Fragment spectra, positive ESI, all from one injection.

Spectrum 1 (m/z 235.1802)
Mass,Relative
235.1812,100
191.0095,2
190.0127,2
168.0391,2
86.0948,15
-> Ion formula probably C14H23N2O+. This scan alone may not settle the call. RT = 9.9 min

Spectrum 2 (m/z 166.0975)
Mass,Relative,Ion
166.0973,100,precursor
138.0302,8,
125.0878,6,
125.0686,12,
124.0877,29,C6H10N3+
-> Ion formula probably C8H12N3O+. (p = 0.83). RT = 8.4 min

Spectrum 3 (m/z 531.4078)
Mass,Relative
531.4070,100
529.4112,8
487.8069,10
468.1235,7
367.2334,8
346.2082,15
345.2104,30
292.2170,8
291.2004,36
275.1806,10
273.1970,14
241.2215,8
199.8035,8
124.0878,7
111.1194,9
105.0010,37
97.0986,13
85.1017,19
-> Tentatively CCCCCCCCCCCCOC(=O)CCSCCC(=O)OCCCCCCC(O)CCCCC or a related isomer (C30H58O5S, [M+H]+). RT = 8.9 min

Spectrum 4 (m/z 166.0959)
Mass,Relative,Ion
166.0977,100,precursor
151.0099,3,
149.0731,4,
126.0651,2,C5H8N3O+
125.0719,2,C6H9N2O+
124.0857,17,C6H10N3+
107.0588,2,
83.0581,3,
-> Ion formula probably C8H12N3O+. This scan alone may not settle the call. (p = 0.75). RT = 9.1 min

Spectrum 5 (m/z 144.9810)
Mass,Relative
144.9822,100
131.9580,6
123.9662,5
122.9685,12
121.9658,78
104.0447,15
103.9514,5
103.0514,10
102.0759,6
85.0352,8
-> Ion formula probably C2H7ClO3P+. This scan alone may not settle the call. Much of the strong signal is not assigned to this ion. RT = 9.9 min

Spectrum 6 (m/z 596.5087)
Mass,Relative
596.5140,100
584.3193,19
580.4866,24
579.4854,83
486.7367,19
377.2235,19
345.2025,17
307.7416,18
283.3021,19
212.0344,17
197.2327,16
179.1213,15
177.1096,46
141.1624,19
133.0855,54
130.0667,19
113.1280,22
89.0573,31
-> Ion C32H70NO8+, likely [M+NH4]+ of C32H66O8; structure open. RT = 8.3 min

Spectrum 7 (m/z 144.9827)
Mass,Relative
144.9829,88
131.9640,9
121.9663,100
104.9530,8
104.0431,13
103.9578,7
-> Ion formula probably C5H2N2NaS+. Much of the strong signal is not assigned to this ion. RT = 9.3 min

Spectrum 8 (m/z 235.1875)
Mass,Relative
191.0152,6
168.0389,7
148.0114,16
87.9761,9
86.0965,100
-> Small ions: 86.0965 C5H12N+. RT = 9.8 min

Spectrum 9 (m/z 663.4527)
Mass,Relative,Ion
663.4555,100,precursor
661.4903,4,
608.3867,11,
607.3961,35,
552.3348,26,C34H49O4P+•
551.3320,44,C34H48O4P+
497.2687,6,
496.2610,8,
495.2655,59,C30H40O4P+
461.1995,4,
441.2031,7,
440.1952,5,
439.2024,33,C26H32O4P+
436.1841,4,
384.1505,7,C22H25O4P+•
383.1428,24,C22H24O4P+
363.1844,4,
327.0771,20,C18H16O4P+
-> Likely Tris(2,4-di-tert-butylphenyl)phosphate, CC(C)(C)c1ccc(OP(=O)(Oc2ccc(C(C)(C)C)cc2C(C)(C)C)Oc2ccc(C(C)(C)C)cc2C(C)(C)C)c(C(C)(C)C)c1 (C42H63O4P, [M+H]+). (p = 0.81). RT = 9.8 min.
Candidates for C42H63O4P [M+H]+, with the chance of each: Tris(2,4-di-tert-butylphenyl)phosphate, CC(C)(C)c1ccc(OP(=O)(Oc2ccc(C(C)(C)C)cc2C(C)(C)C)Oc2ccc(C(C)(C)C)cc2C(C)(C)C)c(C(C)(C)C)c1 0.81; none of these 0.19

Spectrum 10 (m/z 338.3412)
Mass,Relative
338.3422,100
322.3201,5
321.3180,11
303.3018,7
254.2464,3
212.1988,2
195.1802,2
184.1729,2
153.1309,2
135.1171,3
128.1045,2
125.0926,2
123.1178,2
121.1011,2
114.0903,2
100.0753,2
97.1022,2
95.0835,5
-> Composition C22H44NO+; not identified further. This scan alone may not settle the call. RT = 8.3 min

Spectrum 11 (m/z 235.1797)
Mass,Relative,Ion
235.1814,100,precursor
218.1231,1,
209.8723,1,
174.0930,1,
168.0378,1,
86.0953,18,C5H12N+
-> Ion C14H23N2O+, likely [M+H]+ of C14H22N2O; structure open. (p = 0.75). RT = 9.2 min

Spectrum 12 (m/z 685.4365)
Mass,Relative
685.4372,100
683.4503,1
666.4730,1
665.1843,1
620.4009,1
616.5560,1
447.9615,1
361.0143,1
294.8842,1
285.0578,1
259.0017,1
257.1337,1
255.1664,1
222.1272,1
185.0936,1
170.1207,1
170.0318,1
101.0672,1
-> Composition C42H63NaO4P+; not identified further. This ion alone may not settle the call. RT = 9.8 min

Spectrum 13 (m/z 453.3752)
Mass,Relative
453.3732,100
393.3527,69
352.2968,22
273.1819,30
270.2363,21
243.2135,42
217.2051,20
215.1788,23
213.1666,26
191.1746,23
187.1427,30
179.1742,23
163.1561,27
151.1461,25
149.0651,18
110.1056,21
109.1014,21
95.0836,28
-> Composition C31H49O2+; not identified further. This scan alone may not settle the call. Much of the strong signal is not assigned to this ion. RT = 8.8 min

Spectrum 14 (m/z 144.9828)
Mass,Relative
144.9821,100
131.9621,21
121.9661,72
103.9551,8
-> Reads as inorganic or metal-containing ion. (p = 0.80). RT = 9.9 min

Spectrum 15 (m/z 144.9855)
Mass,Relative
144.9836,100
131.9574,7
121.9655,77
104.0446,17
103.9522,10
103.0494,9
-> Ion formula probably C5H2N2NaS+. RT = 10.0 min

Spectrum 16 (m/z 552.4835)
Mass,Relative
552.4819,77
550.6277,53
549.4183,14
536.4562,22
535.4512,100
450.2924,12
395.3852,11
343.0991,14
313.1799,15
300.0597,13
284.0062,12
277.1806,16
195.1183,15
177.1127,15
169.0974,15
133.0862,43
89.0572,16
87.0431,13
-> Ion formula probably C30H66NO7+. This scan alone may not settle the call. RT = 8.3 min

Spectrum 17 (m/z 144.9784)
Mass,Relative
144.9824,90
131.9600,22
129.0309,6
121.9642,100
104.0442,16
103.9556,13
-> Reads as inorganic or metal-containing ion. This scan alone may not settle the call. (p = 0.70). RT = 9.7 min

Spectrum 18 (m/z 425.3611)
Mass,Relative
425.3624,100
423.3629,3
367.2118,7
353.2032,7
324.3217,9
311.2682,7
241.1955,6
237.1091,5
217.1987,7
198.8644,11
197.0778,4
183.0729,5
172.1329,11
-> Ion formula probably C24H50NaO4+. This ion alone may not settle the call. RT = 8.4 min

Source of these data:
Source: Homo sapiens
Acquired on: maXis
Preparation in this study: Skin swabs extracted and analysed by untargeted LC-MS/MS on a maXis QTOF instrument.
Material: skin swab
Clinical group: psoriasis
Dataset: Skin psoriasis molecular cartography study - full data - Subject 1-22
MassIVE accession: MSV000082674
